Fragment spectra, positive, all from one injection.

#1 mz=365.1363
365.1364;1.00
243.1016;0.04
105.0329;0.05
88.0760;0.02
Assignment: Tentative composition C20H22NaO5+. This scan alone may not settle the call. (p = 0.87). Elutes at 623 s.

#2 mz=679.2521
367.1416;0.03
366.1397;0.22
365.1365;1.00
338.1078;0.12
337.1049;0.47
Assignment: Formula candidates: C40H39O10+ (96% of fragment height). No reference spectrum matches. Elutes at 586 s.

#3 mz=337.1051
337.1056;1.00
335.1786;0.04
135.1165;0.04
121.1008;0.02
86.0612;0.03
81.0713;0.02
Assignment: Tentative composition C18H18NaO5+. (p = 0.51). Elutes at 579 s.
Peak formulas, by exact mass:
- 81.0713 = C6H9+
- 337.1056 = C18H18NaO5+ precursor

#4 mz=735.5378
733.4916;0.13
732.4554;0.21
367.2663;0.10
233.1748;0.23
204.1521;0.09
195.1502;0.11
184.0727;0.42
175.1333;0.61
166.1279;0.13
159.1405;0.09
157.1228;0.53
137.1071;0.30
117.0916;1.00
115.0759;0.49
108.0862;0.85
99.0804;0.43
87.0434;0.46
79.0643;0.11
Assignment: Tentative composition C42H76N2O6P+. This scan alone may not settle the call. (p = 0.81). Elutes at 568 s.
Peak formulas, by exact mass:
- 87.0434 = C4H7O2+
- 99.0804 = C6H11O+
- 115.0759 = C6H11O2+
- 117.0916 = C6H13O2+
- 137.1071 = C8H13N2+
- 157.1228 = C9H17O2+
- 175.1333 = C9H19O3+
- 184.0727 = C5H15NO4P+
- 367.2663 = C25H35O2+

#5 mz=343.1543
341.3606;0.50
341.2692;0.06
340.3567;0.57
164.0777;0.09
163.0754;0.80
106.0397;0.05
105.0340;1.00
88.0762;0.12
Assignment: [M+H]+ of C20H22O5; probably Di(propylene glycol) dibenzoate, CC(COCC(C)OC(=O)c1ccccc1)OC(=O)c1ccccc1 or a near isomer. Class: Benzene and substituted derivatives. This scan alone may not settle the call. (p = 0.87). Elutes at 570 s.
Peak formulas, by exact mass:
- 105.0340 = C7H5O+
- 163.0754 = C10H11O2+ (loss of C10H12O3)
Candidates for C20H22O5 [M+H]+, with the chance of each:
- Di(propylene glycol) dibenzoate, CC(COCC(C)OC(=O)c1ccccc1)OC(=O)c1ccccc1 (0.40)
- 2-(2-benzoyloxypropoxy)propyl benzoate, CC(COC(=O)c1ccccc1)OCC(C)OC(=O)c1ccccc1 (0.11)
- 2-(1-benzoyloxypropan-2-yloxy)propyl benzoate, CC(COC(=O)c1ccccc1)OC(C)COC(=O)c1ccccc1 (0.05)
- 3-(3-benzoyloxypropoxy)propyl benzoate, O=C(OCCCOCCCOC(=O)c1ccccc1)c1ccccc1 (0.05)
- none of these (0.39)

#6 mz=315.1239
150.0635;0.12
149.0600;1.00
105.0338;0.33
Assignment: [M+H]+ of C18H18O5; probably Diethylene glycol dibenzoate, O=C(OCCOCCOC(=O)c1ccccc1)c1ccccc1 or a near isomer. (p = 0.89). Elutes at 569 s.
Peak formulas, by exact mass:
- 105.0338 = C7H5O+
- 149.0600 = C9H9O2+ (loss of C9H10O3)
Candidates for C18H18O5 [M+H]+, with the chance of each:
- Diethylene glycol dibenzoate, O=C(OCCOCCOC(=O)c1ccccc1)c1ccccc1 (0.42)
- none of these (0.58)

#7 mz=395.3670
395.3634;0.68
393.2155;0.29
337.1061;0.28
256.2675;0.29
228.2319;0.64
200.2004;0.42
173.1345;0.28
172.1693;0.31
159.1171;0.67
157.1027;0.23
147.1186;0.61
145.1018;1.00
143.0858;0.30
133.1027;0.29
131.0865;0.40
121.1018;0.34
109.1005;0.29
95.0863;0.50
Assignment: C29H47+; most likely C29H50O2 as [M+H-2H2O]+. No structure assigned. This scan alone may not settle the call. (p = 0.81). Elutes at 619 s.
Peak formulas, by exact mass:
- 95.0863 = C7H11+
- 109.1005 = C8H13+
- 121.1018 = C9H13+
- 131.0865 = C10H11+
- 133.1027 = C10H13+
- 143.0858 = C11H11+
- 145.1018 = C11H13+
- 147.1186 = C11H15+
- 157.1027 = C12H13+
- 159.1171 = C12H15+
- 173.1345 = C13H17+
- 395.3634 = C29H47+ precursor

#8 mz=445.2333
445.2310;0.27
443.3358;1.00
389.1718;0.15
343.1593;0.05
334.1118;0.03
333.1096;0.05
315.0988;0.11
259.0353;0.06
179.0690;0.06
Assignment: Tentative composition C20H39NaO7P+. Some main peaks are unassigned, so the spectrum may be mixed. Elutes at 642 s.

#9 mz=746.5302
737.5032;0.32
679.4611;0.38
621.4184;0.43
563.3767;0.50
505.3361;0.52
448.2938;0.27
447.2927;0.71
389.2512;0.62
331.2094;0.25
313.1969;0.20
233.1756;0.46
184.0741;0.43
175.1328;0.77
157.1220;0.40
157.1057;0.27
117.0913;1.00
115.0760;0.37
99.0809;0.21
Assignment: Formula candidates: C40H77NO9P+ (91% of fragment height). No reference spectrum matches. Elutes at 567 s.

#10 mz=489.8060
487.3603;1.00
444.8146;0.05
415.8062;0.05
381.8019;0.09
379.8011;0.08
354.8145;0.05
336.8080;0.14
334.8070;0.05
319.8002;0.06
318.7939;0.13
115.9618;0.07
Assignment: Reads as inorganic or metal-containing ion. (p = 0.80). Elutes at 637 s.

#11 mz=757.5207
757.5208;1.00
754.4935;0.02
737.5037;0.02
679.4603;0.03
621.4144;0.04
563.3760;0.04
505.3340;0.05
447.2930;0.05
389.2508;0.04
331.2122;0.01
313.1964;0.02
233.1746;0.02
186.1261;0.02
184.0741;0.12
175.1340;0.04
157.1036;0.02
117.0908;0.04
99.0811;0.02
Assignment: Tentative composition C42H75N2NaO6P+. Another ion of the same compound would help confirm this. (p = 0.84). Elutes at 567 s.
Peak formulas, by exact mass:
- 99.0811 = C6H11O+
- 117.0908 = C6H13O2+
- 175.1340 = C9H19O3+
- 757.5208 = C42H75N2NaO6P+ precursor

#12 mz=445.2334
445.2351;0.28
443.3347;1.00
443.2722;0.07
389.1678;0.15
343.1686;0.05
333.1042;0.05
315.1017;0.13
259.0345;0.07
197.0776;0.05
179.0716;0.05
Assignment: Tentative composition C20H39NaO7P+. Some main peaks are unassigned, so the spectrum may be mixed. Elutes at 572 s.

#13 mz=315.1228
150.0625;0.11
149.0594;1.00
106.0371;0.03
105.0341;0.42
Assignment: [M+H]+ of C18H18O5; probably Diethylene glycol dibenzoate, O=C(OCCOCCOC(=O)c1ccccc1)c1ccccc1 or a near isomer. (p = 0.89). Elutes at 612 s.
Peak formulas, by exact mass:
- 105.0341 = C7H5O+
- 149.0594 = C9H9O2+ (loss of C9H10O3)
Candidates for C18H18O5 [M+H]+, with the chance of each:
- Diethylene glycol dibenzoate, O=C(OCCOCCOC(=O)c1ccccc1)c1ccccc1 (0.42)
- none of these (0.58)

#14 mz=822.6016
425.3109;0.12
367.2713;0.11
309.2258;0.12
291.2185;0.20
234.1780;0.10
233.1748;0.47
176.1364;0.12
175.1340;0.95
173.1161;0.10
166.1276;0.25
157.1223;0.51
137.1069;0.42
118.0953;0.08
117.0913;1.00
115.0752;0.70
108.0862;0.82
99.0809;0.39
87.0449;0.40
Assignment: Low-mass fragments fit 87.0449 C4H7O2+. No formula scored well. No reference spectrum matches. Elutes at 604 s.

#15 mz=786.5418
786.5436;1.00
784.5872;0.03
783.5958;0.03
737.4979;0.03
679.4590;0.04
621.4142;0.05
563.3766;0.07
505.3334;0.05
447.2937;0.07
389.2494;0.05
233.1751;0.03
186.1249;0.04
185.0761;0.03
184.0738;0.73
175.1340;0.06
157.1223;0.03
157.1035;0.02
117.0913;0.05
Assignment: Tentative composition C44H78NNaO7P+. Another ion of the same compound would help confirm this. (p = 0.77). Elutes at 576 s.
Peak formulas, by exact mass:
- 117.0913 = C6H13O2+
- 157.1223 = C9H17O2+
- 175.1340 = C9H19O3+
- 186.1249 = C11H17NNa+
- 786.5436 = C44H78NNaO7P+ precursor

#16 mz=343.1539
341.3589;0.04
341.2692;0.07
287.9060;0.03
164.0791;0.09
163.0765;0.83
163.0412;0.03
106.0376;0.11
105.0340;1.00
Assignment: [M+H]+ of C20H22O5; best candidate, uncertain: Di(propylene glycol) dibenzoate, CC(COCC(C)OC(=O)c1ccccc1)OC(=O)c1ccccc1. (p = 0.60). Elutes at 599 s.
Peak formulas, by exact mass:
- 105.0340 = C7H5O+
- 163.0765 = C10H11O2+ (loss of C10H12O3)
Candidates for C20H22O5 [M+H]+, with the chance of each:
- Di(propylene glycol) dibenzoate, CC(COCC(C)OC(=O)c1ccccc1)OC(=O)c1ccccc1 (0.60)
- 2-(2-benzoyloxypropoxy)propyl benzoate, CC(COC(=O)c1ccccc1)OCC(C)OC(=O)c1ccccc1 (0.11)
- 3-(3-benzoyloxypropoxy)propyl benzoate, O=C(OCCCOCCCOC(=O)c1ccccc1)c1ccccc1 (0.10)
- 2-(1-benzoyloxypropan-2-yloxy)propyl benzoate, CC(COC(=O)c1ccccc1)OC(C)COC(=O)c1ccccc1 (0.09)
- none of these (0.10)

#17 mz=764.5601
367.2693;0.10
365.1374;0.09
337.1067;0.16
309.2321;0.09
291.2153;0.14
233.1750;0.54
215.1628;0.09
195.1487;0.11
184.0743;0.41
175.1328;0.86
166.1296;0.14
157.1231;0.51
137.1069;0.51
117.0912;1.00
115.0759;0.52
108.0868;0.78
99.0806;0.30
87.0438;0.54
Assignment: A weak lead: PC O-36:6, C44H78NO7P, [M+H]+. This scan alone may not settle the call. (p = 0.64). Elutes at 579 s.
Peak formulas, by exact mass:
- 87.0438 = C4H7O2+
- 99.0806 = C6H11O+
- 115.0759 = C6H11O2+
- 117.0912 = C6H13O2+
- 157.1231 = C9H17O2+
- 175.1328 = C9H19O3+
- 215.1628 = C12H23O3+
- 233.1750 = C12H25O4+

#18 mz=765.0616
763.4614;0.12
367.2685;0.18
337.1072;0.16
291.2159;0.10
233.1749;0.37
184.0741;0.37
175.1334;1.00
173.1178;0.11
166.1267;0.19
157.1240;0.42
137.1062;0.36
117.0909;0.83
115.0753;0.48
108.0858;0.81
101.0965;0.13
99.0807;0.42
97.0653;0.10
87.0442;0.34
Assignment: Low-mass fragments fit 87.0442 C4H7O2+. No formula scored well. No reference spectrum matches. Elutes at 580 s.

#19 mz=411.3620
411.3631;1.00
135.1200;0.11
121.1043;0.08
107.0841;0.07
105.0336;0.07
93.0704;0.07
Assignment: C29H47O+; most likely C29H46O as [M+H]+. No structure assigned. Class: Steroids and steroid derivatives. This scan alone may not settle the call. (p = 0.77). Elutes at 643 s.
Peak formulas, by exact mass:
- 93.0704 = C7H9+
- 105.0336 = C7H5O+
- 107.0841 = C8H11+
- 411.3631 = C29H47O+ precursor
Candidates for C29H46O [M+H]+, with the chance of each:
- CCC(CCC(C)C1CCC2C3CC=C4CC(=O)C=CC4(C)C3CCC12C)C(C)C (0.07)
- Stigmasta-3,5-dien-7-one, CCC(CCC(C)C1CCC2C3C(=O)C=C4C=CCCC4(C)C3CCC12C)C(C)C (0.04)
- CCC(CCC(C)C1CCC2C3CC(=O)C4=CC=CCC4(C)C3CCC12C)C(C)C (0.04)
- none of these (0.85)

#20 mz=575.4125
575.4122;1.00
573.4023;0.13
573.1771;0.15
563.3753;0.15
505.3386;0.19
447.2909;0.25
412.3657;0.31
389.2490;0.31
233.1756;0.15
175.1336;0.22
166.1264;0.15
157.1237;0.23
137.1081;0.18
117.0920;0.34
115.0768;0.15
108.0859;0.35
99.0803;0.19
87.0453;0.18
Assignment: Low-mass fragments fit 137.1081 C8H13N2+, 87.0453 C4H7O2+. No formula scored well. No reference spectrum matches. Elutes at 619 s.

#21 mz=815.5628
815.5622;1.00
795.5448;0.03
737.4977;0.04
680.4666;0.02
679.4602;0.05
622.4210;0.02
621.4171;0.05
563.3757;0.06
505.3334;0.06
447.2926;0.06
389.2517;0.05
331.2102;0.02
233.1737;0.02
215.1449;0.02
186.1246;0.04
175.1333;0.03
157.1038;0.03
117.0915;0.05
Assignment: Tentative composition C46H81NaO8P+. Another ion of the same compound would help confirm this. Elutes at 593 s.

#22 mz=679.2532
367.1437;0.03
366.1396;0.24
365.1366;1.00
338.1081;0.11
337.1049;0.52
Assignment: Formula candidates: C40H39O10+ (93% of fragment height). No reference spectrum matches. Elutes at 619 s.

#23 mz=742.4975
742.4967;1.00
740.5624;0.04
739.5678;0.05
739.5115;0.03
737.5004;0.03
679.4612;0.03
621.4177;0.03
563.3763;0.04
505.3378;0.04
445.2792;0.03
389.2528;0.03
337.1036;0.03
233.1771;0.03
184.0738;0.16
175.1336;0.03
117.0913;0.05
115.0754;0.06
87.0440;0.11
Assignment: Low-mass fragments fit 87.0440 C4H7O2+. Formula candidates: C40H73NO9P+ (80% of fragment height). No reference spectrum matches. Elutes at 575 s.

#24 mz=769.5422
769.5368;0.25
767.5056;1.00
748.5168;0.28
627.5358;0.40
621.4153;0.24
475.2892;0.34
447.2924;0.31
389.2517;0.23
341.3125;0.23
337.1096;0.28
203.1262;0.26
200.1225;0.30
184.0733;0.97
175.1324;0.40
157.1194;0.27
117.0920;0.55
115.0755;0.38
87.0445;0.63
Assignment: Low-mass fragments fit 87.0445 C4H7O2+. No formula scored well. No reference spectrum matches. Elutes at 587 s.

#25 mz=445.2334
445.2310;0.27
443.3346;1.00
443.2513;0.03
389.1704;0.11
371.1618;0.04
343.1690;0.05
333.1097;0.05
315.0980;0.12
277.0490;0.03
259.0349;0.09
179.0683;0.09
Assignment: Tentative composition C20H39NaO7P+. Some main peaks are unassigned, so the spectrum may be mixed. Elutes at 611 s.

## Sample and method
Organism or sample type: Homo sapiens
Acquired on: maXis
Preparation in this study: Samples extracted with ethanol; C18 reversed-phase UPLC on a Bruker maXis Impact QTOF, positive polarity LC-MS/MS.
Clinical group: healthy late preterm infant
Material: oral cavity swab
Method: C18 RP-UPLC maXis Impact positive mode
Tags: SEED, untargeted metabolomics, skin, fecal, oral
